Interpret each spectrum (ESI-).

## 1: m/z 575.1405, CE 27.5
strong (>30%): 268.0376 [C15H8O5-•] 269.0453 [C15H9O5-] 431.0979 [C21H19O10-] 473.1086 [C23H21O11-]
medium (5-30%): 57.0345 [C3H5O-] 59.0137 [C2H3O2-] 513.1399 [C26H25O11- loss of CH2O3]
weak (<5%): 99.0451 [C5H7O2-] 101.0243 117.0344 125.0245 270.0490 311.0554 575.1401 [C27H27O14- precursor]
Interpretation: [M-H]- of C27H28O14; a weak lead is Chamaemeloside, CC(O)(CC(=O)O)CC(=O)OCC1OC(Oc2cc(O)c3c(=O)cc(-c4ccc(O)cc4)oc3c2)C(O)C(O)C1O or something close to it. Estimated probability 0.52.
Ranked candidates for C27H28O14 [M-H]-: Chamaemeloside, CC(O)(CC(=O)O)CC(=O)OCC1OC(Oc2cc(O)c3c(=O)cc(-c4ccc(O)cc4)oc3c2)C(O)C(O)C1O, p=35%; something else, p=65%

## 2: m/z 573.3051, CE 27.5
strong (>30%): 59.0138 [C2H3O2-] 375.2752 [C20H39O6-] 573.3093 [C26H50ClO11- precursor]
medium (5-30%): 57.0345 [C3H5O-] 61.9883 71.0138 [C3H3O2-] 73.0294 [C3H5O2-] 89.0244 [C3H5O3-] 96.9600 99.0452 [C5H7O2-] 101.0245 [C4H5O3-] 113.0245 [C5H5O3-] 125.0245 [C6H5O3-] 128.0352 161.0455 [C6H9O5-] 357.2649 [C20H37O5-] 417.2850 [C22H41O7-]
weak (<5%): 85.0295 119.0347 127.0511 179.0557 223.1346 [C13H19O3-] 267.1239 [C14H19O5-] 373.2588 [C20H37O6-] 411.2023 429.2115 537.3259 542.2527
Interpretation: Best ion formula, uncertain: C26H50ClO11-. Estimated probability 0.65.

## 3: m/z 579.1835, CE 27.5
strong (>30%): 59.0138 [C2H3O2-] 417.1299 [C20H21N2O8-] 579.1849 [C26H31N2O13- precursor]
medium (5-30%): 57.0345 [C3H5O-] 61.9883 71.0138 [C3H3O2-] 75.0087 [C2H3O3-] 85.0296 [C4H5O2-] 89.0244 [C3H5O3-] 99.0450 [C5H7O2-] 101.0244 [C4H5O3-] 113.0245 [C5H5O3-] 227.0830 [C13H11N2O2-] 239.0461 [C13H7N2O3-] 253.0947 255.0772 [C14H11N2O3-] 267.0774 [C15H11N2O3-] 281.0940 [C16H13N2O3-] 287.1036 [C15H15N2O4-] 309.0883 [C17H13N2O4-] 341.1150 [C18H17N2O5-] 343.2123 367.0928 [C19H15N2O6-] 373.1409 [C19H21N2O6-] 399.1205 [C20H19N2O7-] 459.1440
weak (<5%): 73.0296 [C3H5O2-] 339.0999 [C18H15N2O5-]
Interpretation: Best ion formula, uncertain: C26H31N2O13-. Estimated probability 0.79.

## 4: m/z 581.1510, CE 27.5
strong (>30%): 125.0246 [C6H5O3-] 167.0348 [C8H7O4-] 209.0453 [C10H9O5-] 239.0560 [C11H11O6-] 269.0665 [C12H13O7-] 401.0861
medium (5-30%): 81.0345 [C5H5O-] 83.0138 [C4H3O2-] 95.0502 [C6H7O-] 97.0295 [C5H5O2-] 99.0453 [C5H7O2-] 123.0448 [C7H7O2-] 135.0454 [C8H7O2-] 137.0241 [C7H5O3-] 139.0401 [C7H7O3-] 165.0552 [C9H9O3-] 179.0345 [C9H7O4-] 197.0458 [C9H9O5-] 281.0670 [C13H13O7-] 299.0774 [C13H15O8-] 311.0759 329.0885 [C14H17O9-] 371.0774 [C19H15O8-] 419.1195 [C17H23O12-] 431.0976 [C21H19O10-] 461.1089 [C22H21O11-] 491.1188 [C23H23O12- loss of C3H6O3] 581.1481 [C26H29O15- precursor]
Interpretation: Likely O=C1CC(c2ccc(O)c(O)c2)Oc2c1c(OC1OC(CO)C(O)C(O)C1O)cc(O)c2C1OCC(O)C(O)C1O or a close isomer (C26H30O15, [M-H]-). Estimated probability 0.73.

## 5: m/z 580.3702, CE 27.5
strong (>30%): 59.0138 [C2H3O2-] 71.0138 [C3H3O2-] 101.0244 [C4H5O3-] 520.3489 [C26H50NO9- loss of C2H4O2]
medium (5-30%): 61.9883 73.0295 [C3H5O2-] 83.0139 [C4H3O2-] 85.0295 [C4H5O2-] 89.0244 [C3H5O3-] 108.0218 113.0244 [C5H5O3-] 119.0350 [C4H7O4-] 161.0454 [C6H9O5-] 376.2488 401.1602
weak (<5%): 55.0187 57.0344 [C3H5O-] 75.0087 87.0088 95.0139 99.0088 143.0352 159.0302 179.0565 [C6H11O6-] 289.1819 327.1965 358.2979 521.3521
Interpretation: Best ion formula, uncertain: C28H54NO11-. Estimated probability 0.83.

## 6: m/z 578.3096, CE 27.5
strong (>30%): 78.9590 [O3P-] 578.3096 [C27H49NO10P- precursor]
medium (5-30%): 96.9696 [H2O4P-] 152.9957 [C3H6O5P-] 171.0065 [C3H8O6P-]
weak (<5%): 61.9882 268.0955 [C9H19NO6P-]
Interpretation: Ion C27H49NO10P-, likely [M-H]- of C27H50NO10P; structure open. Estimated probability 0.89.

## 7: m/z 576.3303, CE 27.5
strong (>30%): 277.2170 [C18H29O2-] 502.2940 [C25H45NO7P- loss of C3H6O2]
medium (5-30%): 59.0138 [C2H3O2-] 78.9591 [O3P-] 168.0429 [C4H11NO4P-] 224.0701 [C7H15NO5P-]
weak (<5%): 61.9882 432.1063 566.6293
Interpretation: Ion C28H51NO9P-, likely [M+CH3COO]- of C26H48NO7P; structure open. Class: Glycerophospholipids. Estimated probability 0.85.

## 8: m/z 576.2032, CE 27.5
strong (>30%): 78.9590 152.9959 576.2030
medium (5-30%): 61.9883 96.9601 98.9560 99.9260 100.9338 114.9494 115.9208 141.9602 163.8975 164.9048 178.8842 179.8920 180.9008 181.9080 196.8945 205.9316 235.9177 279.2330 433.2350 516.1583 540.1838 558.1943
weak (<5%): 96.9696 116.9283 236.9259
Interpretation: Precursor loses H2O to 558.1943, 2 H2O to 540.1838.

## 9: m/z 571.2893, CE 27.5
strong (>30%): 373.2593 [C20H37O6-]
medium (5-30%): 571.2895 [C26H48ClO11- precursor]
weak (<5%): 57.0344 59.0138 [C2H3O2-] 61.9883 75.0086 99.0450 185.1185 374.2628
Interpretation: Best ion formula, uncertain: C26H48ClO11-. Estimated probability 0.66.

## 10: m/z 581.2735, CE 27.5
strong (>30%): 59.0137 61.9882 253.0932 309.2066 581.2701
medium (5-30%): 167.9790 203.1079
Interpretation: Candidate ion formulas, none certain: C28H41N2O11-, score 0.09. Low-mass fragments fit 59.0137 C2H3O2-.

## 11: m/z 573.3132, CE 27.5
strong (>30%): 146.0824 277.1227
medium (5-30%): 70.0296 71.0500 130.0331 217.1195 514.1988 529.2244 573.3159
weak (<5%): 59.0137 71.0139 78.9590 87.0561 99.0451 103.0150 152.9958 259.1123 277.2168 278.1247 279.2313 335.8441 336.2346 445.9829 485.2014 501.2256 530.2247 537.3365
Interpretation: Low-mass fragments fit 146.0824 C6H12NO3-, 71.0500 C4H7O-, 70.0296 C3H4NO-.

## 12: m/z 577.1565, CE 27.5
strong (>30%): 269.0454 [C15H9O5-]
weak (<5%): 117.0345 268.0373 270.0490 577.1548 [C27H29O14- precursor]
Interpretation: [M-H]- of C27H30O14; a weak lead is Rhoifolin, CC1OC(OC2C(Oc3cc(O)c4c(=O)cc(-c5ccc(O)cc5)oc4c3)OC(CO)C(O)C2O)C(O)C(O)C1O or something close to it. Class: Flavonoids. Estimated probability 0.59.
Ranked candidates for C27H30O14 [M-H]-: Rhoifolin, CC1OC(OC2C(Oc3cc(O)c4c(=O)cc(-c5ccc(O)cc5)oc4c3)OC(CO)C(O)C2O)C(O)C(O)C1O, p=59%; Isorhoifolin, CC1OC(OCC2OC(Oc3cc(O)c4c(=O)cc(-c5ccc(O)cc5)oc4c3)C(O)C(O)C2O)C(O)C(O)C1O, p=8%; Apigenin 5-O-neohesperidoside, CC1OC(OC2C(Oc3cc(O)cc4oc(-c5ccc(O)cc5)cc(=O)c34)OC(CO)C(O)C2O)C(O)C(O)C1O, p=6%; CC1OC(Oc2cc(O)c3c(=O)cc(-c4ccc(O)cc4)oc3c2)C(OC2OC(CO)C(O)C(O)C2O)C(O)C1O, p=3%; something else, p=24%

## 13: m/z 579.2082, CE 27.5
strong (>30%): 59.0138 [C2H3O2-] 327.1239 [C19H19O5-] 339.1236 [C20H19O5-]
medium (5-30%): 126.9044 297.0774 [C17H13O5-] 309.0780 [C18H13O5-] 312.1003 324.1007
weak (<5%): 281.0815 309.1111
Interpretation: Likely Dehydrodiconiferyl alcohol 4-O-beta-D-glucopyranoside, COc1cc(C2Oc3c(OC)cc(C=CCO)cc3C2CO)ccc1OC1OC(CO)C(O)C(O)C1O or a close isomer (C26H32O11, [M+CH3COO]-). Estimated probability 0.80.
Ranked candidates for C26H32O11 [M+CH3COO]-: Dehydrodiconiferyl alcohol 4-O-beta-D-glucopyranoside, COc1cc(C2Oc3c(OC)cc(C=CCO)cc3C2CO)ccc1OC1OC(CO)C(O)C(O)C1O, p=36%; COc1cc(C2Oc3c(OC)cc(C=CCO)cc3C2COC2OC(CO)C(O)C(O)C2O)ccc1O, p=10%; COc1cc(C2Oc3c(OC)cc(C=CCOC4OC(CO)C(O)C(O)C4O)cc3C2CO)ccc1O, p=10%; COc1cc(C2Oc3c(OC)cc(C4(O)CC4)cc3C2CO)ccc1OC1OC(CO)C(O)C(O)C1O, p=4%; something else, p=40%

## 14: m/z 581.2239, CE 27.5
strong (>30%): 61.9883 389.1611 [C21H25O7-] 521.2021 [C26H33O11- loss of C2H4O2]
medium (5-30%): 59.0137 [C2H3O2-] 71.0137 [C3H3O2-] 85.0293 [C4H5O2-] 89.0244 [C3H5O3-] 101.0242 [C4H5O3-] 113.0246 [C5H5O3-] 149.0244 [C8H5O3-] 150.0320 [C8H6O3-•] 151.0401 [C8H7O3-] 164.0478 165.0554 [C9H9O3-] 181.0501 [C9H9O4-] 190.0630 193.0127 195.0653 205.0863 [C12H13O3-] 208.0379 [C10H8O5-•] 208.0737 223.0619 [C11H11O5-] 313.1087 [C18H17O5-] 344.1268 [C19H20O6-•] 359.1506 [C20H23O6-] 419.1295 581.2213 [C28H37O13- precursor]
weak (<5%): 191.0704
Interpretation: Composition C28H37O13-; not identified further. Estimated probability 0.95.

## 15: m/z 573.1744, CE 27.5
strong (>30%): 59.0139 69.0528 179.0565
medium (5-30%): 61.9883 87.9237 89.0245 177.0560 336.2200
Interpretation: Best ion formula, uncertain: C26H34ClO12-.

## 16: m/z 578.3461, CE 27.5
strong (>30%): 279.2329 [C18H31O2-] 504.3094 [C25H47NO7P- loss of C3H6O2]
medium (5-30%): 59.0138 [C2H3O2-] 78.9590 [O3P-] 80.9652
weak (<5%): 242.0798 280.2361
Interpretation: Tentatively the lipid LPC 18:2 (C26H50NO7P, [M+CH3COO]-). Estimated probability 0.50.

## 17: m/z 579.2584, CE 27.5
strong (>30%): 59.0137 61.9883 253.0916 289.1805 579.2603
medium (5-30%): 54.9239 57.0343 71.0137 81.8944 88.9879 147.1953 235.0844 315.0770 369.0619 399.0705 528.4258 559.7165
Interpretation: Low-mass fragments fit 71.0137 C3H3O2-, 59.0137 C2H3O2-, 57.0343 C3H5O-.

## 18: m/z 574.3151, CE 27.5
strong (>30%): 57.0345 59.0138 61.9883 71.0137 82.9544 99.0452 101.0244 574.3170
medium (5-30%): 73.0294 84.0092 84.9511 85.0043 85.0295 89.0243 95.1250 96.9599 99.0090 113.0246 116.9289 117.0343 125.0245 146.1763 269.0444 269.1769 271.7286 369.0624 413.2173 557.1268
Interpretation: Low-mass fragments fit 125.0245 C6H5O3-, 117.0343 C8H5O-, 113.0246 C5H5O3-, 101.0244 C4H5O3-, 99.0452 C5H7O2-, 99.0090 C4H3O3-, 89.0243 C3H5O3-, 85.0295 C4H5O2-, 84.0092 C3H2NO2-, 73.0294 C3H5O2-, 71.0137 C3H3O2-, 59.0138 C2H3O2-, 57.0345 C3H5O-. Possible markers: 113.0246 (hexuronic acid or hexose fragment).

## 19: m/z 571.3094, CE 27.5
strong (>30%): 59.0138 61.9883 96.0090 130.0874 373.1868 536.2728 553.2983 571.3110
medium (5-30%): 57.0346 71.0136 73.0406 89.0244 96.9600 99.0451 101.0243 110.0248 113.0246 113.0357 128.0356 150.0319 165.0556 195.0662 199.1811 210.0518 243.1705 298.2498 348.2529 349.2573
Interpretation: Candidate ion formulas, none certain: C25H43N6O9-, score 0.81. If C25H43N6O9-: fragments: 553.2983 C25H41N6O8-, 536.2728 C25H38N5O8-, 373.1868 C18H29O8-, 349.2573 C14H33N6O4-, 298.2498 C16H32N3O2-, 210.0518 C8H8N3O4-, 199.1811 C11H23N2O-, 195.0662 C10H11O4-, 165.0556 C9H9O3-, 150.0319 C6H4N3O2-, 130.0874 C6H12NO2-, 128.0356 C5H6NO3-, 113.0357 C4H5N2O2-, 113.0246 C5H5O3-, 110.0248 C5H4NO2-, 101.0243 C4H5O3-, 99.0451 C5H7O2-, 96.0090 C4H2NO2-, 89.0244 C3H5O3-, 73.0406 C2H5N2O-, 71.0136 C3H3O2-, 59.0138 C2H3O2-, 57.0346 C3H5O-. Precursor loses H2O to 553.2983, H2O + NH3 to 536.2728.

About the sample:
Species named by the depositors: Pinellia ternata
Mass spectrometer: Q Exactive
Study: Reference metabolome of Pinellia ternata, several tissues, redundant spectra removed
